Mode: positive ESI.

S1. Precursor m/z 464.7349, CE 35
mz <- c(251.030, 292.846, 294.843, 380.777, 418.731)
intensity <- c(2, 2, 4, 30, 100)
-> Reads as inorganic or metal-containing ion. Elutes at 686 s.

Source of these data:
Listed for the study as a whole: Petroselinum crispum, blank sample
Mass spectrometer: LTQ-FT (Thermo Fisher Scientific)
Run details: cultivar: Paramount; treatment: cultivation shelf grown; organism: Petroselinum crispum; tissue: root
Title: LC-MS analysis of parsley
Accession: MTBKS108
